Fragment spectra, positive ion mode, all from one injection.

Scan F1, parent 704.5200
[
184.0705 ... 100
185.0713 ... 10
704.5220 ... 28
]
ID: Ion formula C38H75NO8P+; adduct and structure open. This scan alone may not settle the call. It comes off at 13.4 min.

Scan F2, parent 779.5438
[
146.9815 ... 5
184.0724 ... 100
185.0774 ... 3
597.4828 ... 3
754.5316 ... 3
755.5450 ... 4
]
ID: A weak lead: PC 36:6, C44H76NO8P, [M+H]+. What was isolated is the M+1 isotope of that ion. It comes off at 17.1 min.

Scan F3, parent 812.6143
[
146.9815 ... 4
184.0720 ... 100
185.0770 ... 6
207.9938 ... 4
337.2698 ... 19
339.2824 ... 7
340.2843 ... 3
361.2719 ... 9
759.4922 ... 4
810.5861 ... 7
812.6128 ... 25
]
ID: C46H87NO8P+; most likely C46H86NO8P as [M+H]+. No structure assigned. It comes off at 11.9 min.
Peak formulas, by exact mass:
m/z 812.6128 C46H87NO8P+ (precursor)
m/z 361.2719 C23H37O3+
m/z 337.2698 C21H37O3+

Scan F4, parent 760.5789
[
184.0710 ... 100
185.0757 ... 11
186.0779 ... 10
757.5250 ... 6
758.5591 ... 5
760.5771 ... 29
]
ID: Probably PC 34:2, C42H80NO8P, as [M+H]+. What was isolated is the M+2 isotope of that ion. It comes off at 9.7 min.

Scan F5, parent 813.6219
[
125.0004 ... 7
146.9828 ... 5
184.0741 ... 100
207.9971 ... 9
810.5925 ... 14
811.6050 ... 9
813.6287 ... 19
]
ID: A weak lead: PC 38:3, C46H86NO8P, [M+H]+. What was isolated is the M+1 isotope of that ion. It comes off at 11.4 min.

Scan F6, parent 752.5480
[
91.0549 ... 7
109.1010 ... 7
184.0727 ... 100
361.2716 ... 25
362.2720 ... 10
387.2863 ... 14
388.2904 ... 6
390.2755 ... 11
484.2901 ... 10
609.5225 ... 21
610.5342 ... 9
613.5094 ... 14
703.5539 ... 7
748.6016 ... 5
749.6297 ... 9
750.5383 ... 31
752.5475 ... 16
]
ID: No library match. No formula scored well. By mass alone: 109.1010 C8H13+, 91.0549 C7H7+. It comes off at 16.4 min.

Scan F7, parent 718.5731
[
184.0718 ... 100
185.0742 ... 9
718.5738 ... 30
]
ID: Probably PC O-32:1, C40H80NO7P, as [M+H]+. This scan alone may not settle the call. It comes off at 11.9 min.

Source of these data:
Species: Homo sapiens
Mass spectrometer: maXis
Study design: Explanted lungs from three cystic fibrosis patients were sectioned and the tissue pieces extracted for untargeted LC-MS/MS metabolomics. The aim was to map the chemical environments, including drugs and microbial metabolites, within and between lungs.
Sample: extract: ethyl acetate:methanol:water 2:2:1; clinical group: cystic fibrosis; material: lung tissue
Title: Cystic Fibrosis Human lung tissue
Keywords: cystic fibrosis, human tissue, lung
